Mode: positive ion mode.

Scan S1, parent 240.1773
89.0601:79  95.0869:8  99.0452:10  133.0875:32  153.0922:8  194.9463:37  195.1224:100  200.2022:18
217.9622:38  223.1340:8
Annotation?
No confident formula. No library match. Retention time: 2.9 min.

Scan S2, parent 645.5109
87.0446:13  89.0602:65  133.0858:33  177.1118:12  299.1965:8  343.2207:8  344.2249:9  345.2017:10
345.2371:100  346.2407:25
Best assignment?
Low-mass fragments fit 89.0602 C4H9O2+, 87.0446 C4H7O2+. Often a marker: 89.0602 (polyethylene glycol unit); isomers are possible. No confident formula. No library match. Retention time: 5.5 min.

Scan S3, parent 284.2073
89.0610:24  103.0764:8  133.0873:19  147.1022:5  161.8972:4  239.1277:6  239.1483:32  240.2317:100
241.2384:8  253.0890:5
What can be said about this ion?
Best ion formula, uncertain: C12H30NO6+. A better scan would help confirm this. Retention time: 2.3 min.

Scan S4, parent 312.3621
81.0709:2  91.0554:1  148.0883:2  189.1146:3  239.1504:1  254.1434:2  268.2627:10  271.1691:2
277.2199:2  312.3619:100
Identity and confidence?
Low-mass fragments fit 81.0709 C6H9+. No confident formula. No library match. Retention time: 4.9 min.

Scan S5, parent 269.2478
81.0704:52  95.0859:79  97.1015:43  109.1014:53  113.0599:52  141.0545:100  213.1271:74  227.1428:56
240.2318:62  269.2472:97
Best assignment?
Ion formula C17H33O2+; adduct and structure open. Retention time: 5.5 min.

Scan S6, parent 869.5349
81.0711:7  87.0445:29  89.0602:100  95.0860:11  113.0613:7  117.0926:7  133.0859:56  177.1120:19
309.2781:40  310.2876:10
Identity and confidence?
Low-mass fragments fit 95.0860 C7H11+, 89.0602 C4H9O2+, 87.0445 C4H7O2+. Often a marker: 89.0602 (polyethylene glycol unit); isomers are possible. No confident formula. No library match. Retention time: 5.4 min.

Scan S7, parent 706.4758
81.0712:10  85.1026:10  87.0444:29(C4H7O2+)  89.0601:100(C4H9O2+)  101.0600:10(C5H9O2+)  117.0912:22(C6H13O2+)  133.0858:59(C6H13O3+)  177.1120:20(C8H17O4+)
309.2784:35  706.4757:9(C36H68NO12+ precursor)
Which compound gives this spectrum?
Ion C36H68NO12+, likely [M+NH4]+ of C36H64O12; structure open. Retention time: 5.6 min.
Candidates for C36H64O12 [M+NH4]+, with the chance of each: CCCCCCCCCc1ccc(OCCOCCOCCOCCOCCOCCOCCOCCOCCOCCC(=O)O)cc1, p=33%; CCCCCCCCCc1ccc(OCCOCCOCCOCCOCCOCCOCCOCCOCCOCC(=O)OC)cc1, p=11%; CCCCCCCCc1ccc(OCCOCCOCCOCCOCCOCCOCCOCCOCCOCCC(=O)OC)cc1, p=5%; not listed, p=51%

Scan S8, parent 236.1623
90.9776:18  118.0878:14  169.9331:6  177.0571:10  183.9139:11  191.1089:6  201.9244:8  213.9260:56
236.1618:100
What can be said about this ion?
Reads as inorganic or metal-containing ion. Retention time: 3.7 min.

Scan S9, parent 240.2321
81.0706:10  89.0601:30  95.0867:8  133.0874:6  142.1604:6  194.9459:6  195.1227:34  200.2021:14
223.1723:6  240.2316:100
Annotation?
Ion formula C15H30NO+; adduct and structure open. A better scan would help confirm this. Retention time: 4.4 min.

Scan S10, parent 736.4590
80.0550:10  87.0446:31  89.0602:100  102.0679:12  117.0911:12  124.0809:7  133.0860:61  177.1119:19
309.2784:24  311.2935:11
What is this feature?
Low-mass fragments fit 89.0602 C4H9O2+, 87.0446 C4H7O2+. Often a marker: 89.0602 (polyethylene glycol unit); isomers are possible. No confident formula. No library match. Retention time: 5.4 min.

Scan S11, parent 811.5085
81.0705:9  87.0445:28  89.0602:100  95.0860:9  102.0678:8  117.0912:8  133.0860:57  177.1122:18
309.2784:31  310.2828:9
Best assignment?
Low-mass fragments fit 95.0860 C7H11+, 89.0602 C4H9O2+, 87.0445 C4H7O2+, 81.0705 C6H9+. Often a marker: 89.0602 (polyethylene glycol unit); isomers are possible. No confident formula. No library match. Retention time: 5.4 min.

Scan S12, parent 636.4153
80.0550:13  87.0445:28(C4H7O2+)  89.0602:100(C4H9O2+)  102.0679:14  117.0910:13(C6H13O2+)  124.0807:8  133.0859:56(C6H13O3+)  177.1121:21(C8H17O4+)
184.0733:11(C9H12O4+•)  309.2845:8
Identity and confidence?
Best ion formula, uncertain: C28H62NO14+. The call may need more than this one scan. Retention time: 5.5 min.
Candidates for C28H58O14 [M+NH4]+, with the chance of each: COCCOCCOCCOCCOCCOCCOCCOCCOCCOCCOCCOCCOCCOC, p=26%; not listed, p=74%

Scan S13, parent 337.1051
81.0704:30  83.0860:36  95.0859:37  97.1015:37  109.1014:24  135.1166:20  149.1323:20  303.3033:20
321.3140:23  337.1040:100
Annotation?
Low-mass fragments fit 149.1323 C11H17+, 135.1166 C10H15+, 109.1014 C8H13+, 97.1015 C7H13+, 95.0859 C7H11+, 83.0860 C6H11+, 81.0704 C6H9+. No confident formula. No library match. Retention time: 5.7 min.

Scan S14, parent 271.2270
81.0704:57(C6H9+)  83.0860:53(C6H11+)  90.0554:42  95.0859:100(C7H11+)  97.1016:35(C7H13+)  109.1014:65(C8H13+)  123.1169:37(C9H15+)  135.1168:36(C10H15+)
240.2315:27  271.2271:59(C16H31O3+ precursor)
Which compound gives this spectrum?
Ion C16H31O3+, likely [M+H]+ of C16H30O3; structure open. Retention time: 5.2 min.

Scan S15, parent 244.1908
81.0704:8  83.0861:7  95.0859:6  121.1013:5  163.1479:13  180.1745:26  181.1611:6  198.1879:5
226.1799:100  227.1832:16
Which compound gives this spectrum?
Ion C13H26NO3+, likely [M+H]+ of C13H25NO3; structure open. Retention time: 3.8 min.

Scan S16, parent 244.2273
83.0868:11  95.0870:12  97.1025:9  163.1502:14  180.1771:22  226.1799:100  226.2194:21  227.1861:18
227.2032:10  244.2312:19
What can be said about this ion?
Ion formula C14H30NO2+; adduct and structure open. Some main peaks are unassigned, so the spectrum may be mixed. Retention time: 3.8 min.

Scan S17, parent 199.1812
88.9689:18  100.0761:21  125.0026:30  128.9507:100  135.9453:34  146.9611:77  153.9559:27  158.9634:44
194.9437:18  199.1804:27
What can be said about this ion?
Best ion formula, uncertain: C11H23N2O+. The call may need more than this one scan. Some main peaks are unassigned, so the spectrum may be mixed. Retention time: 2.0 min.

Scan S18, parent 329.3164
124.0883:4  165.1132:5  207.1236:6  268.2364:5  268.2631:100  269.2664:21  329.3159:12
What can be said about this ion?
Best ion formula, uncertain: C19H41N2O2+. Retention time: 4.3 min.

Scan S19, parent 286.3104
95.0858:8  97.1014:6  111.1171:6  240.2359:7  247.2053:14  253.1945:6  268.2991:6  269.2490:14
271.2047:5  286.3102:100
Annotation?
Best ion formula, uncertain: C18H40NO+. Retention time: 5.5 min.

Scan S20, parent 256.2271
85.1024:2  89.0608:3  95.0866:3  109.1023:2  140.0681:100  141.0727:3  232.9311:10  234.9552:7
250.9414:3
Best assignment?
Best ion formula, uncertain: C15H30NO2+. The call may need more than this one scan. Some main peaks are unassigned, so the spectrum may be mixed. Retention time: 1.9 min.

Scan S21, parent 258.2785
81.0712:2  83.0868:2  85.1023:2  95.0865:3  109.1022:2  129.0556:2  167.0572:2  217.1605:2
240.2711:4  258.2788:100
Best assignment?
Best ion formula, uncertain: C16H36NO+. Retention time: 5.4 min.

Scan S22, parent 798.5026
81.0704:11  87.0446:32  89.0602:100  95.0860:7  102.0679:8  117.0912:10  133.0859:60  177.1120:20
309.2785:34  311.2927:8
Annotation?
Low-mass fragments fit 95.0860 C7H11+, 89.0602 C4H9O2+, 87.0446 C4H7O2+, 81.0704 C6H9+. Often a marker: 89.0602 (polyethylene glycol unit); isomers are possible. No confident formula. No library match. Retention time: 5.4 min.

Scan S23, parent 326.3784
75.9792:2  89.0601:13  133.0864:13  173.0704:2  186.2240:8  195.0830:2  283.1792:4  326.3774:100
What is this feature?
Low-mass fragments fit 89.0601 C4H9O2+. Often a marker: 89.0601 (polyethylene glycol unit); isomers are possible. No confident formula. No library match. Retention time: 4.3 min.

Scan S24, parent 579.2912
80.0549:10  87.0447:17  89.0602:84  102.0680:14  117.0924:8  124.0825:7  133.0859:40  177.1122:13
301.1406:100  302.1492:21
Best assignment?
Low-mass fragments fit 89.0602 C4H9O2+, 87.0447 C4H7O2+. Often a marker: 89.0602 (polyethylene glycol unit); isomers are possible. Ranked ion formulas (unconfirmed): C29H43N2O10+ (score 0.24, explains 72%). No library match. Retention time: 5.4 min.

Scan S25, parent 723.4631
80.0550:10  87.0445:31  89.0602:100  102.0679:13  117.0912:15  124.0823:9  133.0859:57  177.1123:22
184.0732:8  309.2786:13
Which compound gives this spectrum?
Low-mass fragments fit 89.0602 C4H9O2+, 87.0445 C4H7O2+. Often a marker: 89.0602 (polyethylene glycol unit); isomers are possible. Ranked ion formulas (unconfirmed): C35H67N2O13+ (score 0.11, explains 70%). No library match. Retention time: 5.4 min.

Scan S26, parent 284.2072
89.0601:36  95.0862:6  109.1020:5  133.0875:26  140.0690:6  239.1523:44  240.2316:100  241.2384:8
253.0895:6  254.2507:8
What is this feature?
No confident formula. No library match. Retention time: 1.6 min.

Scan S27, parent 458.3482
85.1017:22(C6H13+)  89.0602:91  121.0664:69  133.0860:72  165.0910:53(C10H13O2+)  209.1203:22(C15H15N+•)  291.2316:20  315.1797:100
316.1837:24  441.3207:32(C25H45O6+ (loss of NH3))
What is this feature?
Ion formula C25H48NO6+; adduct and structure open. Retention time: 5.5 min.

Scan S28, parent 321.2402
81.0704:15(C6H9+)  95.0859:17(C7H11+)  97.1016:14(C7H13+)  98.9845:11  109.1026:12  263.2365:14(C16H32NaO+ (loss of C2H2O2))  281.2469:12  287.2361:12
305.2467:19  321.2397:100(C18H34NaO3+ precursor)
Identity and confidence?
Ion C18H34NaO3+, likely [M+Na]+ of C18H34O3; structure open. Retention time: 5.6 min.
Candidates for C18H34O3 [M+Na]+, with the chance of each: FA 18:1+1O, CCCCCCCCC1OC1CCCCCCCC(=O)O, p=10%; not listed, p=90%

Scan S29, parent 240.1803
89.0603:67(C4H9O2+)  95.0866:8(C7H11+)  109.1024:9(C8H13+)  123.0816:15(C8H11O+)  133.0860:48  181.0510:10  194.9463:70  195.1226:100(C8H19O5+ (loss of C2H7N))
217.9626:31  223.1356:8
Identity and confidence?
Ion C10H26NO5+, likely [M+NH4]+ of C10H22O5; structure open. Retention time: 2.5 min.
Candidates for C10H22O5 [M+NH4]+, with the chance of each: 3,6,9,12-Tetraoxatetradecan-1-ol, CCOCCOCCOCCOCCO, p=28%; not listed, p=72%

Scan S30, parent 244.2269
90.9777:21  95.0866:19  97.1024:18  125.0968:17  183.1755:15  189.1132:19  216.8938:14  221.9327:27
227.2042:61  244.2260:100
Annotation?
No confident formula. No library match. Retention time: 0.8 min.

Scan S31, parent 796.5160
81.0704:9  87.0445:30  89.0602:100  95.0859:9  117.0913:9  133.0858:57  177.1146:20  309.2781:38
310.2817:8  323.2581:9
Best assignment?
Low-mass fragments fit 117.0913 C6H13O2+, 95.0859 C7H11+, 89.0602 C4H9O2+, 87.0445 C4H7O2+, 81.0704 C6H9+. Often a marker: 89.0602 (polyethylene glycol unit); isomers are possible. No confident formula. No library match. Retention time: 5.5 min.

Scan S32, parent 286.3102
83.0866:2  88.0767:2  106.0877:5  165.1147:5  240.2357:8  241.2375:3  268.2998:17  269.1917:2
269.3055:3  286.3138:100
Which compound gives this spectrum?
Precursor loses H2O to 268.2998. Low-mass fragments fit 88.0767 C4H10NO+, 83.0866 C6H11+. No confident formula. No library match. Retention time: 4.9 min.

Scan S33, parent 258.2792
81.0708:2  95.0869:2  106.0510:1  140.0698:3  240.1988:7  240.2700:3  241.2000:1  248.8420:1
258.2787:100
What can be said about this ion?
Best ion formula, uncertain: C16H36NO+. Retention time: 4.1 min.

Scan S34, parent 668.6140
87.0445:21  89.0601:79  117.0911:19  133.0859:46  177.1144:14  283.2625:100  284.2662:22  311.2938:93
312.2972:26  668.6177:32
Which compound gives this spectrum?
Low-mass fragments fit 89.0601 C4H9O2+, 87.0445 C4H7O2+. Often a marker: 89.0601 (polyethylene glycol unit); isomers are possible. No confident formula. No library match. Retention time: 5.6 min.

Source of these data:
Source given for the study: environmental samples
Instrument: Q Exactive
Run details: material: surface swab; setting: roommates apartment; extract: 50% ethanol swab
Dataset: MS Human Habitat Group 4
Repository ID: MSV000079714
